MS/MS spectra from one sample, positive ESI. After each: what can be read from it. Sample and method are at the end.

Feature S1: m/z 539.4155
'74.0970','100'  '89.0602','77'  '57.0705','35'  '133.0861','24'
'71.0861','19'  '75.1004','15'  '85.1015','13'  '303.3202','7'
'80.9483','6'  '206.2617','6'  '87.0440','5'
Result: The ion is C28H59O9+. Likely class: Organooxygen compounds. Confidence 0.96. Retention time: 628 s.
Annotated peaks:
57.0705 C4H9+
71.0861 C5H11+
85.1015 C6H13+
87.0440 C4H7O2+
89.0602 C4H9O2+
133.0861 C6H13O3+

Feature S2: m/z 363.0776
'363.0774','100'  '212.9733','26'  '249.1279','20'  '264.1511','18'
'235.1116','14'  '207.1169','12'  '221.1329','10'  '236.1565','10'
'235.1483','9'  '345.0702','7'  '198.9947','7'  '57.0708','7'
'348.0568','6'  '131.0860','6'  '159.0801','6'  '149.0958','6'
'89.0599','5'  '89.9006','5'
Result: Small ions: 131.0860 C10H11+, 89.0599 C4H9O2+. No confident formula. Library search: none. Retention time: 621 s.

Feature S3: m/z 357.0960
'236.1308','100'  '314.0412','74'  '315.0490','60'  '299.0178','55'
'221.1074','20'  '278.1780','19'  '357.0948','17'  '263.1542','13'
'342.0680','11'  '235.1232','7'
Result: Best ion formula, uncertain: C19H22BrN2+. Retention time: 623 s.

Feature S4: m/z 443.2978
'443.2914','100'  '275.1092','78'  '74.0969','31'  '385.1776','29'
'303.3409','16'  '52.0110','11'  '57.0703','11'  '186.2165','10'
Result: The ion is C22H44NaO7+. A better scan would help confirm this. Retention time: 625 s.

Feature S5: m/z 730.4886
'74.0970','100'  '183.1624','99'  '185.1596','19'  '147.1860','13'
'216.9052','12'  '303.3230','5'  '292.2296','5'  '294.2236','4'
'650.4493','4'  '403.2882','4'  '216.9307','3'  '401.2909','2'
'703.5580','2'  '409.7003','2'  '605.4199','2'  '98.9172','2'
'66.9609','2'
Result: Ranked ion formulas (unconfirmed): C42H68NO9+, score 0.51. The first would be C42H67NO9 as [M+H]+. If C42H68NO9+: main product ions: 294.2236 C21H28N+, 74.0970 C4H12N+. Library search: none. Retention time: 628 s.

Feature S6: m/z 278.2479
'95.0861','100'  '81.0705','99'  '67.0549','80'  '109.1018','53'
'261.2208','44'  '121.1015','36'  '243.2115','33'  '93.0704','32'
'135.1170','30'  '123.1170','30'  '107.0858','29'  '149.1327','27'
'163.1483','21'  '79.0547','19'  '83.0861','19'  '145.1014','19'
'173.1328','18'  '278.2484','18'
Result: Likely the lipid FA 18:3 amide (C18H31NO, [M+H]+). Confidence 0.73. Retention time: 626 s.
Annotated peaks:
67.0549 C5H7+
79.0547 C6H7+
81.0705 C6H9+
83.0861 C6H11+
93.0704 C7H9+
95.0861 C7H11+
107.0858 C8H11+
109.1018 C8H13+
121.1015 C9H13+
123.1170 C9H15+
135.1170 C10H15+
145.1014 C11H13+
149.1327 C11H17+
163.1483 C12H19+
243.2115 C18H27+ (loss of H2O + NH3)
278.2484 C18H32NO+ (precursor)

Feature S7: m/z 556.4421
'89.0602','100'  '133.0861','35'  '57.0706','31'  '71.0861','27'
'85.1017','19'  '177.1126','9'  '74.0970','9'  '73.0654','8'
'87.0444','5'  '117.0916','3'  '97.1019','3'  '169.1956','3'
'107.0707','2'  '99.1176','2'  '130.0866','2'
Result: Likely Octaethylene glycol monododecyl ether, CCCCCCCCCCCCOCCOCCOCCOCCOCCOCCOCCOCCO or a close isomer (C28H58O9, [M+NH4]+). Likely class: Organooxygen compounds. Confidence 0.74. Retention time: 627 s.
Annotated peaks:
57.0706 C4H9+
71.0861 C5H11+
73.0654 C4H9O+
85.1017 C6H13+
87.0444 C4H7O2+
89.0602 C4H9O2+
133.0861 C6H13O3+
177.1126 C8H17O4+
Candidates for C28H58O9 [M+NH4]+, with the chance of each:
Octaethylene glycol monododecyl ether, CCCCCCCCCCCCOCCOCCOCCOCCOCCOCCOCCOCCO 74%
not listed 26%

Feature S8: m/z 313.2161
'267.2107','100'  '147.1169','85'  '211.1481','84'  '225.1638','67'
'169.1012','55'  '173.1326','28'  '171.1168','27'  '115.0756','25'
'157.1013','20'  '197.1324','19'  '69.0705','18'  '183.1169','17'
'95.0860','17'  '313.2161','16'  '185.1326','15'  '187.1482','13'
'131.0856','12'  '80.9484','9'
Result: The ion is C21H29O2+. Likely class: Prenol lipids. Confidence 1.00. Retention time: 629 s.
Annotated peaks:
69.0705 C5H9+
95.0860 C7H11+
115.0756 C6H11O2+
131.0856 C10H11+
147.1169 C11H15+
157.1013 C12H13+
169.1012 C13H13+
171.1168 C13H15+
173.1326 C13H17+
183.1169 C14H15+
185.1326 C14H17+
187.1482 C14H19+
197.1324 C15H17+
211.1481 C16H19+
225.1638 C17H21+ (loss of C4H8O2)
313.2161 C21H29O2+ (precursor)

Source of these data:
Source given for the study: environmental samples
Instrument: Q Exactive HF
Preparation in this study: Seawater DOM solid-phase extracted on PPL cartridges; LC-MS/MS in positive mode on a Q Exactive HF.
Method: LC-MS/MS positive mode, Q Exactive HF
Material: seawater dissolved organic matter
Extract: PPL solid-phase extraction
Setting: ocean cast 43
Title: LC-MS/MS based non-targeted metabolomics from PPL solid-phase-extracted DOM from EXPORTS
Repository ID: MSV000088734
